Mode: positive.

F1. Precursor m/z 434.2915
81.0341|0.21 C5H5O+
83.0861|0.10 C6H11+
85.1017|0.19 C6H13+
91.0547|0.29 C7H7+
95.0858|0.11 C7H11+
105.0337|0.32 C7H5O+
105.0702|0.15 C8H9+
109.1015|0.10 C8H13+
111.0443|0.25 C6H7O2+
117.0700|0.28 C9H9+
120.0444|0.49 C7H6NO+
129.0700|0.29 C10H9+
138.0551|0.16 C7H8NO2+
143.0854|0.19 C11H11+
148.0395|0.25 C8H6NO2+
149.0235|0.46 C8H5O3+
150.0267|0.18
158.0598|0.11 C10H8NO+
167.0854|0.30 C13H11+
195.0808|0.19 C14H11O+
200.0707|0.15 C12H10NO2+
232.1328|0.11 C14H18NO2+
279.1743|0.14
284.1645|0.19
286.1231|0.10
306.2908|0.10
328.2050|0.16
342.1852|0.09
344.2027|0.14
356.1999|0.21 C22H28O4+•
360.1960|0.38
370.2165|0.11
374.2130|0.29
376.1916|0.15
398.2108|0.35
416.2213|1.00
Assignment: Best ion formula, uncertain: C25H40NO5+. Confidence 0.68. RT 6.9 min.

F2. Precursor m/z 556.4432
83.0862|0.03
85.1017|0.17 C6H13+
87.0446|0.06 C4H7O2+
89.0602|1.00 C4H9O2+
97.1015|0.04
99.1173|0.03
111.1171|0.03
113.1328|0.02
117.0912|0.06 C6H13O2+
131.0703|0.03
133.0860|0.56 C6H13O3+
169.1948|0.03
177.1121|0.20 C8H17O4+
213.2212|0.02
221.1384|0.04
257.2474|0.08 C16H33O2+
283.1760|0.02
301.2727|0.04
371.2278|0.07 C16H35O9+
539.4162|0.11 C28H59O9+
Assignment: [M+NH4]+ of C28H58O9; a weak lead is Octaethylene glycol monododecyl ether, CCCCCCCCCCCCOCCOCCOCCOCCOCCOCCOCCOCCO or something close to it. Confidence 0.58. RT 6.9 min.
Chance of each structure for C28H58O9 [M+NH4]+: 0.58 Octaethylene glycol monododecyl ether, CCCCCCCCCCCCOCCOCCOCCOCCOCCOCCOCCOCCO | 0.42 not listed

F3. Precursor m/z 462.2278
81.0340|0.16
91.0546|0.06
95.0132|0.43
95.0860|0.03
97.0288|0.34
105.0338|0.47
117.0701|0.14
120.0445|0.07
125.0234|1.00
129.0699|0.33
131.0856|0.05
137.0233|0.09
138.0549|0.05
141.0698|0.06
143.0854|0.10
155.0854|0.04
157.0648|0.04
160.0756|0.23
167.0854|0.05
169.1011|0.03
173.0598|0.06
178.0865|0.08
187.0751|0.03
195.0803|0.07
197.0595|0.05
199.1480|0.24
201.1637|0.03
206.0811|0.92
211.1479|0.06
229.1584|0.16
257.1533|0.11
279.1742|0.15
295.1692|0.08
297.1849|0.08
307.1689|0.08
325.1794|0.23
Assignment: Candidate ion formulas, none certain: C28H32NO5+, score 0.78. If C28H32NO5+: fragments: 325.1794 C21H25O3+, 307.1689 C21H23O2+, 297.1849 C20H25O2+, 295.1692 C20H23O2+, 279.1742 C20H23O+, 257.1533 C17H21O2+, 229.1584 C16H21O+, 211.1479 C16H19+, 206.0811 C11H12NO3+, 199.1480 C15H19+, 197.0595 C13H9O2+, 195.0803 C14H11O+, 178.0865 C10H12NO2+, 173.0598 C11H9O2+, 167.0854 C13H11+, 160.0756 C10H10NO+, 157.0648 C11H9O+, 155.0854 C12H11+, 143.0854 C11H11+, 141.0698 C11H9+, 138.0549 C7H8NO2+, 137.0233 C7H5O3+, 131.0856 C10H11+, 129.0699 C10H9+, 125.0234 C6H5O3+, 120.0445 C7H6NO+, 117.0701 C9H9+, 105.0338 C7H5O+, 97.0288 C5H5O2+, 95.0132 C5H3O2+, 91.0546 C7H7+, 81.0340 C5H5O+. RT 7.0 min.

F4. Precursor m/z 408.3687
81.0705|0.04 C6H9+
85.0654|0.18 C5H9O+
85.1017|0.12 C6H13+
87.0447|0.03
89.0603|0.77
91.0547|0.03
95.0133|0.06
95.0495|0.03
95.0861|0.04
99.0808|0.10 C6H11O+
105.0703|0.03
107.0706|0.06 C4H11O3+
109.1014|0.04 C8H13+
111.1172|0.05 C8H15+
113.0962|0.03
117.0699|0.03
123.1168|0.04
129.0699|0.04
133.0860|0.38
147.1167|0.03
149.0232|0.11
151.0970|0.03
177.1124|0.12
195.1226|0.42 C8H19O5+
207.1377|0.04
219.0845|0.04
220.0856|0.03
225.1151|0.06
239.1304|0.03
251.0468|0.80
257.2470|0.07
268.1340|0.03
335.1848|0.04
363.3105|1.00 C20H43O5+
390.2394|0.04
408.3676|0.24 C22H50NO5+ precursor
Assignment: C22H50NO5+; most likely C22H46O5 as [M+NH4]+. No structure assigned. Confidence 0.75. RT 7.0 min.
Chance of each structure for C22H46O5 [M+NH4]+: 0.29 2-[2-[2-(2-tetradecoxyethoxy)ethoxy]ethoxy]ethanol, CCCCCCCCCCCCCCOCCOCCOCCOCCO | 0.71 not listed

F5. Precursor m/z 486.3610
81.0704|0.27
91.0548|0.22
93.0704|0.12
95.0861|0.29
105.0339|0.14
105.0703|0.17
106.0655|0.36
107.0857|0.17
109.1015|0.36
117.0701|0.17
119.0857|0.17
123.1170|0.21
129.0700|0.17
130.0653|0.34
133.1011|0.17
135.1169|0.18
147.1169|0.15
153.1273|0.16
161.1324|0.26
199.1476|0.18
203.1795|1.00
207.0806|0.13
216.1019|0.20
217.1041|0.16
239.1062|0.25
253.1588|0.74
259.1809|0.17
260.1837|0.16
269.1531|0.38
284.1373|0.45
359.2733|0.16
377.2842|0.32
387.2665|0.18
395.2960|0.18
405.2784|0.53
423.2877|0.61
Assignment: Fragments with one fitting formula: 161.1324 C12H17+, 153.1273 C10H17O+, 147.1169 C11H15+, 135.1169 C10H15+, 133.1011 C10H13+, 130.0653 C9H8N+, 129.0700 C10H9+, 123.1170 C9H15+, 119.0857 C9H11+, 117.0701 C9H9+, 109.1015 C8H13+, 107.0857 C8H11+, 106.0655 C7H8N+, 105.0703 C8H9+, 95.0861 C7H11+, 93.0704 C7H9+, 91.0548 C7H7+, 81.0704 C6H9+. RT 7.0 min.

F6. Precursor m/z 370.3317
88.0762|0.46 C4H10NO+
106.0866|1.00 C4H12NO2+
309.2785|0.14 C20H37O2+
352.3207|0.04
370.3313|0.18 C22H44NO3+ precursor
Assignment: Probably FA 18:1 amide of diethanolamine, C22H43NO3, as [M+H]+. Confidence 0.77. RT 7.0 min.

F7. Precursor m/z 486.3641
81.0704|0.10 C6H9+
87.0446|0.19 C4H7O2+
91.0547|0.09 C7H7+
93.0703|0.04
95.0859|0.18 C7H11+
105.0701|0.06 C8H9+
106.0656|0.05
107.0858|0.08 C8H11+
109.1015|0.18 C8H13+
117.0703|0.06 C9H9+
119.0857|0.07 C9H11+
121.1012|0.05 C9H13+
123.1170|0.12 C9H15+
129.0699|0.07 C10H9+
130.0649|0.06
133.1011|0.10 C10H13+
147.1167|0.10 C11H15+
161.1324|0.19 C12H17+
199.1484|0.06 C15H19+
203.1794|1.00 C15H23+
216.1019|0.07
216.1229|0.04 C10H18NO4+
217.1055|0.07
239.1065|0.04
253.1581|0.07 C18H21O+
254.1173|0.04
255.1206|0.06
284.1376|0.07
297.2784|0.15
359.2706|0.04
377.2835|0.11
387.2677|0.06
395.2946|0.03
405.2787|0.17
423.2882|0.22
441.2354|0.05
Assignment: Best ion formula, uncertain: C23H52NO9+. The call may need more than this one scan. Confidence 0.67. RT 7.1 min.

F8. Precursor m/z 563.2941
136.0392|0.29 C7H6NO2+
154.0497|0.04 C7H8NO3+
164.0340|0.24 C8H6NO3+
182.0447|0.04 C8H8NO4+
191.0814|0.07 C10H11N2O2+
209.0918|0.03
237.0867|1.00 C11H13N2O4+
247.0714|0.02
265.0816|0.53 C12H13N2O5+
279.0970|0.02
Assignment: [M+H]+ of C29H42N2O9; a weak lead is CCCCCCCC1C(=O)OC(C)C(NC(=O)c2cccc(NC=O)c2O)C(=O)OC(C)C1OC(=O)CC(C)C or something close to it. Class: Benzene and substituted derivatives. Confidence 0.53. RT 7.1 min.
Chance of each structure for C29H42N2O9 [M+H]+: 0.19 CCCCCCCC1C(=O)OC(C)C(NC(=O)c2cccc(NC=O)c2O)C(=O)OC(C)C1OC(=O)CC(C)C | 0.81 not listed

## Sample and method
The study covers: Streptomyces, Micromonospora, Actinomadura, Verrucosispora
Instrument: Q Exactive
Preparation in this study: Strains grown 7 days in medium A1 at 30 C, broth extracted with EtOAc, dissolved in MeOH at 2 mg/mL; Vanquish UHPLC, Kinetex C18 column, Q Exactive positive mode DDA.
Study design: Marine actinomycete strains isolated from sediments were cultured under identical conditions and their ethyl acetate crude extracts profiled by untargeted LC-MS/MS. The study compares metabolite profiles across strains and genera to assess the influence of taxonomy.
Sample metadata: strain: PTE-036; material: bacterial culture crude extract; extract: ethyl acetate; time: 7 days; medium: medium A1; method: Q Exactive, C18, positive mode
Dataset: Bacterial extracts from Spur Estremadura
